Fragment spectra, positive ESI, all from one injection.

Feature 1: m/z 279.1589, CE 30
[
149.0230,999 = C8H5O3+
58.9808,100
91.0371,92
]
Ion C16H23O4+, likely [M+H]+ of C16H22O4; structure open. Likely class: Benzene and substituted derivatives. Retention time: 1116 s.
Candidates for C16H22O4 [M+H]+, with the chance of each: Dibutyl phthalate, CCCCOC(=O)c1ccccc1C(=O)OCCCC 0.30; Diisobutyl phthalate, CC(C)COC(=O)c1ccccc1C(=O)OCC(C)C 0.05; Octyl hydrogen phthalate, CCCCCCCCOC(=O)c1ccccc1C(=O)O 0.04; other 0.61

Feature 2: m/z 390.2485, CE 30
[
149.0231,999 = C8H5O3+
88.1118,193 = C5H14N+
57.0699,112 = C4H9+
167.0337,109 = C8H7O4+
71.0855,89 = C5H11+
361.3647,55
65.9068,52
]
Ion formula probably C19H36NO7+. Another ion of the same compound would help confirm this. Retention time: 1116 s.

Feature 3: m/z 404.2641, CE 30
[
88.1119,999 = C5H14N+
102.1279,267 = C6H16N+
74.0963,247 = C4H12N+
139.1123,230 = C9H15O+
237.7303,195
]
Ion formula probably C20H38NO7+. Retention time: 1116 s.

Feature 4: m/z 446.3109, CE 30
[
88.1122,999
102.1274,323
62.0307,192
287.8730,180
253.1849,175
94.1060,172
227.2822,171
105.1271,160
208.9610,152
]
Low-mass fragments fit 102.1274 C6H16N+, 88.1122 C5H14N+. Ranked ion formulas (unconfirmed): C23H44NO7+ 0.24. The spectrum may be mixed. Retention time: 1117 s.

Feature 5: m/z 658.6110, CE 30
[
658.6099,999 = precursor
89.0594,412
133.0853,339
177.1114,147
88.1118,90 = C5H14N+
121.8306,59
]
Tentatively the lipid Cer 41:1;O2 (C41H81NO3, [M+Na]+). Retention time: 1117 s.

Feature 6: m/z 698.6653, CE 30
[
680.6548,999 = C43H86NO4+ (loss of H2O)
268.2634,798 = C17H34NO+
250.2530,326 = C17H32N+
286.2742,306 = C17H36NO2+
662.6428,251 = C43H84NO3+ (loss of 2 H2O)
251.2347,124
681.6553,116
238.2523,83 = C16H32N+
644.6358,71
296.2946,65 = C19H38NO+
304.2852,49
412.4138,45 = C26H54NO2+
81.0698,37
95.0856,33
121.1014,32
409.3264,30
]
Ion C43H88NO5+, likely [M+H]+ of C43H87NO5; structure open. Likely class: Sphingolipids. Retention time: 1118 s.

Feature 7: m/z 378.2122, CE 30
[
88.1118,999 = C5H14N+
97.0651,664 = C6H9O+
99.0440,660 = C5H7O2+
105.8918,609
]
Ion formula probably C17H32NO8+. Retention time: 1118 s.

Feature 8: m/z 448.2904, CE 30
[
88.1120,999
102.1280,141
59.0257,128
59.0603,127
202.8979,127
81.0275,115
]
Low-mass fragments fit 88.1120 C5H14N+, 59.0603 C2H7N2+. Retention time: 1118 s.

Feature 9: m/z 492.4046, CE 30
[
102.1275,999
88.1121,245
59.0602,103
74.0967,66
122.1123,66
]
Ion formula probably C30H54NO4+. The spectrum may be mixed. Retention time: 1118 s.

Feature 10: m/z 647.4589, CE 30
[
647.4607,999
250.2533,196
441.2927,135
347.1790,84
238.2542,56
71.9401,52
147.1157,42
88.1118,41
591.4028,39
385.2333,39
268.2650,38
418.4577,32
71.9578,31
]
Ion C42H64O3P+, likely [M+H]+ of C42H63O3P; structure open. Retention time: 1118 s.

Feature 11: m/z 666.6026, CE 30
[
250.2526,999 = C17H32N+
238.2523,250 = C16H32N+
268.2635,140 = C17H34NO+
630.6209,109
648.6349,58
618.6195,44
]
Ion formula probably C41H80NO5+. The spectrum may be mixed. Retention time: 1118 s.
Candidates for C41H79NO5 [M+H]+, with the chance of each: CCCCCCCCCCCCC=CC(O)C(CO)NC(=O)CCCCCCCCCCCOC(=O)CCCCCCCCCCC (in silico) 0.07; CCCCCCCCCCCCC=CC(O)C(CO)NC(=O)CCCCCCCCCCCCCOC(=O)CCCCCCCCC (in silico) 0.03; other 0.90

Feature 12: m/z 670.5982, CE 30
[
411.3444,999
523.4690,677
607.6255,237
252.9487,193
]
Ion formula probably C40H80NO6+. Retention time: 1118 s.

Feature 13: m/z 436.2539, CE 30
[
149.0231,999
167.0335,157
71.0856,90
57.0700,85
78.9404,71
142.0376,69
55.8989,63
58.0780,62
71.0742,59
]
Low-mass fragments fit 71.0856 C5H11+, 57.0700 C4H9+. The spectrum may be mixed. Retention time: 1119 s.

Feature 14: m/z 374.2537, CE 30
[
88.1120,999 = C5H14N+
74.0966,523 = C4H12N+
102.1278,478 = C6H16N+
286.9293,305
]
Ion formula probably C19H36NO6+. The spectrum may be mixed. Retention time: 1119 s.

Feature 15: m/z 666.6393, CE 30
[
250.2527,999 = C17H32N+
238.2526,238 = C16H32N+
268.2630,134 = C17H34NO+
630.6179,118 = C42H80NO2+ (loss of 2 H2O)
648.6276,52 = C42H82NO3+ (loss of H2O)
618.6173,50 = C41H80NO2+ (loss of CH4O2)
251.2578,42
88.1118,37
]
Likely the lipid Cer 42:1;O3 (C42H83NO4, [M+H]+). Retention time: 1119 s.

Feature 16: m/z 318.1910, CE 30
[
99.0436,999 = C5H7O2+
157.0852,571 = C8H13O3+
97.0643,473 = C6H9O+
210.9720,454
266.2345,403
62.9660,401
]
Ion formula probably C15H28NO6+. Retention time: 1119 s.

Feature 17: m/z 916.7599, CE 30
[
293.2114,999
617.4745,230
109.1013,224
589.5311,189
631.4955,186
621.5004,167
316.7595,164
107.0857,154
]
Low-mass fragments fit 109.1013 C8H13+, 107.0857 C8H11+. Retention time: 1120 s.

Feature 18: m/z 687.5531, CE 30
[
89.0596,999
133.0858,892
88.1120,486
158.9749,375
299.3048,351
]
Ion formula probably C41H76NaO6+. Retention time: 1120 s.

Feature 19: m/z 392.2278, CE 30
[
149.0231,999 = C8H5O3+
150.0264,438
71.0854,151 = C5H11+
167.0339,143 = C8H7O4+
88.1121,112 = C5H14N+
57.0698,105 = C4H9+
168.0377,70
72.0889,39
]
Ion formula probably C18H34NO8+. Another ion of the same compound would help confirm this. The spectrum may be mixed. Retention time: 1120 s.

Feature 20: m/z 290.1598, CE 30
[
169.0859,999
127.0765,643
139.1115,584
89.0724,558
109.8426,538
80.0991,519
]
Ion formula probably C13H24NO6+. This scan alone may not settle the call. Retention time: 1120 s.

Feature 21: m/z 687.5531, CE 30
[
687.5532,999 = precursor
445.3268,98 = C26H46NaO4+
397.3281,94 = C22H46NaO4+
549.4968,86
]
Ion formula probably C41H76NaO6+. Retention time: 1120 s.

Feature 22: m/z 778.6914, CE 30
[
88.1119,999 = C5H14N+
184.0731,93
702.5058,78
102.1274,77 = C6H16N+
166.0593,75
366.7925,73
405.1071,71
101.0607,69
]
Ion formula probably C48H92NO6+. Retention time: 1121 s.

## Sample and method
Organism or sample type: Caenorhabditis elegans
Acquired on: Thermo Orbitrap ID-X Tribrid
Study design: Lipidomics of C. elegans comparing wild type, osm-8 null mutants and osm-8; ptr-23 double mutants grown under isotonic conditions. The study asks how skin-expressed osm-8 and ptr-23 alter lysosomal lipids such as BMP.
Genotype: wild type
Material: whole worms (day 1 adults)
Method: positive mode lipidomics, C18
Medium: NGM plates with OP50, 51 mM NaCl
Time: day 1 adult
Project: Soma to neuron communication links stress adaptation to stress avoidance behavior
